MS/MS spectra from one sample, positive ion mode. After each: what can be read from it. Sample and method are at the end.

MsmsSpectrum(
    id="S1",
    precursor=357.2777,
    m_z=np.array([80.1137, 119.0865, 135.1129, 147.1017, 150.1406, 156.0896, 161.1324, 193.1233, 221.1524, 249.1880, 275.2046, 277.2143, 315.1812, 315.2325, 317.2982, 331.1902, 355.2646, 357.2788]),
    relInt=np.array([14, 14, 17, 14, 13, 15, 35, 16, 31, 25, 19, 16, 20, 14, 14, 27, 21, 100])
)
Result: Tentative composition C24H37O2+. tR 5.4 min.

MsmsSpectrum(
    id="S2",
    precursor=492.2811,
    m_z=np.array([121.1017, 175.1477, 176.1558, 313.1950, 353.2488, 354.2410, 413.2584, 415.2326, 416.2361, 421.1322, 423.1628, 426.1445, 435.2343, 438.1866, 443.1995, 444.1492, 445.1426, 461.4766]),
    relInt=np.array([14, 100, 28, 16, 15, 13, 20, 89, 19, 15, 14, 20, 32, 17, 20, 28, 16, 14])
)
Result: Ion formula C23H42NO10+; adduct and structure open. A better scan would help confirm this. tR 5.4 min.

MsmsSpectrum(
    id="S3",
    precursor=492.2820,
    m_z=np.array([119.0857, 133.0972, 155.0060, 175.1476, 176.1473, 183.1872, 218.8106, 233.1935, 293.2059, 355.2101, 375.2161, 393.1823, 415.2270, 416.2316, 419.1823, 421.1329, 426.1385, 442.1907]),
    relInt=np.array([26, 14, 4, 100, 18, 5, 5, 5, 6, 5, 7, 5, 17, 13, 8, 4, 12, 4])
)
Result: Ion C23H42NO10+, likely [M+NH4]+ of C23H38O10; structure open. A better scan would help confirm this. tR 5.4 min.
Peak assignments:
  119.0857 = C9H11+
  175.1476 = C13H19+
  355.2101 = C19H31O6+
  375.2161 = C22H31O5+

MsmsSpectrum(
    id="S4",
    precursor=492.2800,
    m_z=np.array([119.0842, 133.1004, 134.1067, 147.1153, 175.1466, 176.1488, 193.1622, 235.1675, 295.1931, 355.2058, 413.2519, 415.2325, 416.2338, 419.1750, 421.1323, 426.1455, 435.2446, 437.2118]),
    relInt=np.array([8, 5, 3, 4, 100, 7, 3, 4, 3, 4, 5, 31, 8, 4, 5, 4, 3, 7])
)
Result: Ion C23H42NO10+, likely [M+NH4]+ of C23H38O10; structure open. tR 5.4 min.
Candidates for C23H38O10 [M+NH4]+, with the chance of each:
  9% (4,6,7,9-tetraacetyloxy-5-propyldecan-2-yl) acetate, CCCC(C(CC(C)OC(C)=O)OC(C)=O)C(OC(C)=O)C(CC(C)OC(C)=O)OC(C)=O
  5% CCCC(CC(CC(CC(CC(C)OC(C)=O)OC(C)=O)OC(C)=O)OC(C)=O)OC(C)=O (in silico)
  86% other
Peak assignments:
  119.0842 = C9H11+
  133.1004 = C10H13+
  147.1153 = C11H15+
  175.1466 = C13H19+
  235.1675 = C15H23O2+
  413.2519 = C22H37O7+ loss of CH5NO3
  415.2325 = C21H35O8+ loss of C2H7NO2

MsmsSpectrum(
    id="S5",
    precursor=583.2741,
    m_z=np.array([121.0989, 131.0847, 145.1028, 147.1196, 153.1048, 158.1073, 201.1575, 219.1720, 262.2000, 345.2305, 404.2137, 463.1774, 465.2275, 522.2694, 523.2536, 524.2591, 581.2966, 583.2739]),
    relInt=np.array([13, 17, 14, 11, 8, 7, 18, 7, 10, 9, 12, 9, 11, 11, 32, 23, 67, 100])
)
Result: Tentative composition C27H44NaO12+. A better scan would help confirm this. tR 5.4 min.

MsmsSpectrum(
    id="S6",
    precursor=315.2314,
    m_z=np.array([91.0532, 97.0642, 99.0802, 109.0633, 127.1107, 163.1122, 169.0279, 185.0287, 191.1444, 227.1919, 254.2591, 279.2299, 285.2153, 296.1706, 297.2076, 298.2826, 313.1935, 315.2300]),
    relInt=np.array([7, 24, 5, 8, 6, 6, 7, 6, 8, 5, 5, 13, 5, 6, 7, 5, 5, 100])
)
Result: Ion formula C21H31O2+; adduct and structure open. tR 5.5 min.

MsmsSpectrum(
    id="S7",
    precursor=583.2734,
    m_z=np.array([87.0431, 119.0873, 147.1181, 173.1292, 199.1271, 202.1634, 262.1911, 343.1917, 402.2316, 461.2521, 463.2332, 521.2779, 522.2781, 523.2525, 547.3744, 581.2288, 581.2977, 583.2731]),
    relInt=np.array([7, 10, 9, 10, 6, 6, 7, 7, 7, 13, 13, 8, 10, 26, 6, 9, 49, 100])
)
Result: Tentative composition C27H44NaO12+. A better scan would help confirm this. tR 5.5 min.

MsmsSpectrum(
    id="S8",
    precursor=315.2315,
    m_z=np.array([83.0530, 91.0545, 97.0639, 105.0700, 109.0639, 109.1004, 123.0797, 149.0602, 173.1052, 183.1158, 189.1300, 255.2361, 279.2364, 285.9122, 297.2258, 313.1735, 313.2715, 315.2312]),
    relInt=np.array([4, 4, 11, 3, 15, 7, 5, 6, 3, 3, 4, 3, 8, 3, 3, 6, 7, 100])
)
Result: Ion C21H31O2+, likely [M+H]+ of C21H30O2; structure open. tR 5.5 min.

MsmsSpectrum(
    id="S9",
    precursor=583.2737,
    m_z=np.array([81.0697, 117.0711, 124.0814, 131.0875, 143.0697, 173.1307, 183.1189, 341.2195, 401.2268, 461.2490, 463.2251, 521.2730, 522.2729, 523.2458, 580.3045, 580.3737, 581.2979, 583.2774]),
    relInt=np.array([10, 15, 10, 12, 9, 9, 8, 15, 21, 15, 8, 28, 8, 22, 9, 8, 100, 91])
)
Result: Fragments with one fitting formula: 143.0697 C7H11O3+, 81.0697 C6H9+. tR 5.5 min.

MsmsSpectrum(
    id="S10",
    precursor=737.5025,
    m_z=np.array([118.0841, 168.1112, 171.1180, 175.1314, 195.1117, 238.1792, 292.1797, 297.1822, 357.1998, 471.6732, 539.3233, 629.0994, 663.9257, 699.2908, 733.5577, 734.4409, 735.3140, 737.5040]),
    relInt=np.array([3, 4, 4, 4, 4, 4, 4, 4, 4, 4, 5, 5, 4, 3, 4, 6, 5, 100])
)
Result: Ion formula C36H74NaO13+; adduct and structure open. This ion alone may not settle the call. tR 5.5 min.

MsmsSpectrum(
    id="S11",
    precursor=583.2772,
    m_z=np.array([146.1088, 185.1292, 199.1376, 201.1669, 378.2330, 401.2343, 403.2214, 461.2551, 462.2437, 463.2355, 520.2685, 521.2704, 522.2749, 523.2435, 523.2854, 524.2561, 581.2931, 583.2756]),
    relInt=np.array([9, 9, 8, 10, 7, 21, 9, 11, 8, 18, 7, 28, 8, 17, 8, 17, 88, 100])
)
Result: Tentative composition C29H43O12+. A better scan would help confirm this. tR 5.5 min.

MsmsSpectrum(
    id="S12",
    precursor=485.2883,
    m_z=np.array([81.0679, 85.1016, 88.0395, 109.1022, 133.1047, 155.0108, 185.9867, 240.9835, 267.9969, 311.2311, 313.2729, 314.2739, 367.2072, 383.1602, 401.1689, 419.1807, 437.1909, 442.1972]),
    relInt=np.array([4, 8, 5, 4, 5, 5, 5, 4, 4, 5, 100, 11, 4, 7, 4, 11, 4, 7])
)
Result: A weak lead: LPG 16:0, C22H45O9P, [M+H]+. tR 5.5 min.
Peak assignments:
  85.1016 = C6H13+
  313.2729 = C19H37O3+

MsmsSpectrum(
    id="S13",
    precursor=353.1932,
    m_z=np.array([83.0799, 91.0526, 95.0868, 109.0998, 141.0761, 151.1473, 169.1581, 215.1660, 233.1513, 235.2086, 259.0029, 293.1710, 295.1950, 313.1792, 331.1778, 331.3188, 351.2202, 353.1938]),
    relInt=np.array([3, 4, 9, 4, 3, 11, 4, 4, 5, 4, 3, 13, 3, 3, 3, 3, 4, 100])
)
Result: Tentative composition C17H30NaO6+. tR 5.5 min.

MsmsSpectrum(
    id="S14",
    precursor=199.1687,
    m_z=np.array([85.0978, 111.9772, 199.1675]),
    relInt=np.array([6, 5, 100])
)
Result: Ion formula C12H23O2+; adduct and structure open. A better scan would help confirm this. tR 5.5 min.

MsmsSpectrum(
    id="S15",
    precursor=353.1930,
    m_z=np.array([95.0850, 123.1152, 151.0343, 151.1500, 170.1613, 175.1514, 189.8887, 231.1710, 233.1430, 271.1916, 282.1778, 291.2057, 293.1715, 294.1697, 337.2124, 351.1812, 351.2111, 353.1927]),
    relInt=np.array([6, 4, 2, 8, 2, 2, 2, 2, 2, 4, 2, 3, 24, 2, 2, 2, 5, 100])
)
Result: Ion C17H30NaO6+, likely [M+Na]+ of C17H30O6; structure open. tR 5.5 min.
Peak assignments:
  95.0850 = C7H11+
  231.1710 = C14H24NaO+
  293.1715 = C15H26NaO4+ loss of C2H4O2
  353.1927 = C17H30NaO6+ (precursor)

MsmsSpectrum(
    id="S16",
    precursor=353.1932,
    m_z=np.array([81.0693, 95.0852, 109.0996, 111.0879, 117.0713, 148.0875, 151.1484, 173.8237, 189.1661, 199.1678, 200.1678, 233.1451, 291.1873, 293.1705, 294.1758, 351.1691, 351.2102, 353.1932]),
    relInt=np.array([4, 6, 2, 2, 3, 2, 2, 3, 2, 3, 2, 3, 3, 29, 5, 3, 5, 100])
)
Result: Ion formula C17H30NaO6+; adduct and structure open. A better scan would help confirm this. tR 5.6 min.
Peak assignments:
  81.0693 = C6H9+
  95.0852 = C7H11+
  151.1484 = C11H19+
  199.1678 = C12H23O2+
  293.1705 = C15H26NaO4+ loss of C2H4O2
  353.1932 = C17H30NaO6+ (precursor)

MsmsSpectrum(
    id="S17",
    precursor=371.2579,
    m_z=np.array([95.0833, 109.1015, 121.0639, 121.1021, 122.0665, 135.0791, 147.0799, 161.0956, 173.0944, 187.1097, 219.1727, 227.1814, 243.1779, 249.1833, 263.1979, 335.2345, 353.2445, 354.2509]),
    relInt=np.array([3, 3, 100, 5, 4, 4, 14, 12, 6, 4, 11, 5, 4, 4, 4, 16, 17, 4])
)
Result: [M+H]+ of C24H34O3; best candidate, uncertain: 3-Oxochola-1,4-dien-24-oic Acid, CC(CCC(=O)O)C1CCC2C3CCC4=CC(=O)C=CC4(C)C3CCC12C. tR 5.6 min.
Candidates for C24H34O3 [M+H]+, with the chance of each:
  62% 3-Oxochola-1,4-dien-24-oic Acid, CC(CCC(=O)O)C1CCC2C3CCC4=CC(=O)C=CC4(C)C3CCC12C
  38% other
Peak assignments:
  121.0639 = C8H9O+
  147.0799 = C10H11O+
  161.0956 = C11H13O+
  173.0944 = C12H13O+
  219.1727 = C15H23O+
  263.1979 = C17H27O2+
  335.2345 = C24H31O+ loss of 2 H2O
  353.2445 = C24H33O2+ loss of H2O

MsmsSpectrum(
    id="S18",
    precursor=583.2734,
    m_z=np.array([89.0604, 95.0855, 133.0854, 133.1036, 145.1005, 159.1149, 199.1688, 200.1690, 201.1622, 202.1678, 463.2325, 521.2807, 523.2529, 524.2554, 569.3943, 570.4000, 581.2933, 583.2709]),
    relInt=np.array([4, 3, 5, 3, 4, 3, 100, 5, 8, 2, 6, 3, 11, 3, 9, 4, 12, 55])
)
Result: Tentative composition C27H44NaO12+. tR 5.6 min.
Peak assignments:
  133.0854 = C6H13O3+
  199.1688 = C12H23O2+
  201.1622 = C15H21+
  463.2325 = C25H35O8+
  523.2529 = C27H39O10+ loss of H5NaO2
  583.2709 = C27H44NaO12+ (precursor)

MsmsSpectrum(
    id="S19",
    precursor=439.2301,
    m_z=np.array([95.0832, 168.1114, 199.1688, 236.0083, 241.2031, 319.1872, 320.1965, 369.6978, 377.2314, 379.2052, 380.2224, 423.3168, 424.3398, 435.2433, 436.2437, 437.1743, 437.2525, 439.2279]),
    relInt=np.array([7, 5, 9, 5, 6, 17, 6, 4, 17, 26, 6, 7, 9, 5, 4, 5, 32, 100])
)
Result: Tentative composition C21H36NaO8+. A better scan would help confirm this. tR 5.6 min.

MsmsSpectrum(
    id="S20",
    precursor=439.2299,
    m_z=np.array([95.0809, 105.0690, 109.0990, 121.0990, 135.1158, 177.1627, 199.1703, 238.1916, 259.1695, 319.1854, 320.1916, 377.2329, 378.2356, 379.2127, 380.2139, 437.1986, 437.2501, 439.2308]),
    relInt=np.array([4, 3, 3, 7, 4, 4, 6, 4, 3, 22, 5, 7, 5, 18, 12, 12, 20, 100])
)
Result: Tentative composition C21H36NaO8+. A better scan would help confirm this. tR 5.7 min.

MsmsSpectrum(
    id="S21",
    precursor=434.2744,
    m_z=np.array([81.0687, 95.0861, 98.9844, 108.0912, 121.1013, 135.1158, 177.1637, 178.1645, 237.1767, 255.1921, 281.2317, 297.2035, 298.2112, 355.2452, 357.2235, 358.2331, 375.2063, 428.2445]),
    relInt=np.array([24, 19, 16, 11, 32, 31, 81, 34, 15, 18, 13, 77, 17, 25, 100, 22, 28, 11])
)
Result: Ion C21H40NO8+, likely [M+NH4]+ of C21H36O8; structure open. A better scan would help confirm this. tR 5.7 min.
Peak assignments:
  81.0687 = C6H9+
  95.0861 = C7H11+
  121.1013 = C9H13+
  135.1158 = C10H15+
  177.1637 = C13H21+
  297.2035 = C17H29O4+
  355.2452 = C20H35O5+ loss of CH5NO3

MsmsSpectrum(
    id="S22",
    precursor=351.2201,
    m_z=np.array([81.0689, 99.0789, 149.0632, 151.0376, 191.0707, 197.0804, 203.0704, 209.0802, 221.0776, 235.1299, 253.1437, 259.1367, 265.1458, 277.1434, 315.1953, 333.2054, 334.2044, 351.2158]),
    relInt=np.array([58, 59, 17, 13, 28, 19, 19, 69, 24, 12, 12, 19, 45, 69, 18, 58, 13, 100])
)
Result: Fragments with one fitting formula: 81.0689 C6H9+. tR 5.7 min.

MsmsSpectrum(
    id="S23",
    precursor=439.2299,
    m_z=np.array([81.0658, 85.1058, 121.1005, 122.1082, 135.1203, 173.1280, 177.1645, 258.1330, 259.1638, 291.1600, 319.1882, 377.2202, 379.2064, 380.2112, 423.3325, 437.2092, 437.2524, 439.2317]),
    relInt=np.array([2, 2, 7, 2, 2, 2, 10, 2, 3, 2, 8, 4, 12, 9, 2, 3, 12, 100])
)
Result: Mass differences fit C2H4O2 to 379.2064. Fragments with one fitting formula: 121.1005 C9H13+. tR 5.7 min.

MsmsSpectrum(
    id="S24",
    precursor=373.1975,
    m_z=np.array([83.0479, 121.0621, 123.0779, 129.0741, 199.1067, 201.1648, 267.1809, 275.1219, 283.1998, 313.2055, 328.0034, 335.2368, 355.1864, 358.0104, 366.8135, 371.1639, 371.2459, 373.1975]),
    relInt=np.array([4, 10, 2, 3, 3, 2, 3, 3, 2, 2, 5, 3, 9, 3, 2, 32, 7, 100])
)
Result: Tentative composition C20H30NaO5+. tR 5.7 min.

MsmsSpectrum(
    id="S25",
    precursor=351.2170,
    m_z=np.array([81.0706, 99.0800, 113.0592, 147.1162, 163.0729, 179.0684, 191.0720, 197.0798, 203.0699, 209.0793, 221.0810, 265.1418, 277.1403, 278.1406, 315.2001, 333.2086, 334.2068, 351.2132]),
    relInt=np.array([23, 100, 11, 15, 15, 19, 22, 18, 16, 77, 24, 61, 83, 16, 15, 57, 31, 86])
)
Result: Tentative composition C20H31O5+. A better scan would help confirm this. tR 5.7 min.
Peak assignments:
  99.0800 = C6H11O+
  113.0592 = C6H9O2+
  147.1162 = C11H15+
  197.0798 = C10H13O4+
  209.0793 = C11H13O4+
  221.0810 = C12H13O4+
  265.1418 = C15H21O4+ loss of C5H10O
  351.2132 = C20H31O5+ (precursor)

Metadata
Organism: Homo sapiens
Acquired on: maXis impact HD
Preparation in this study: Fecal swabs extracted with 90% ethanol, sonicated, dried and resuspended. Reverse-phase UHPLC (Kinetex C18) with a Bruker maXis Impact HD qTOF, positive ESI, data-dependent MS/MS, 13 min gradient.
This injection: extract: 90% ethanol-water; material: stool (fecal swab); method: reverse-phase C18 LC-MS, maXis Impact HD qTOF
Dataset: American Gut Phase 1 - Metabolomics
Tags: human, stool, fecal, metabolome
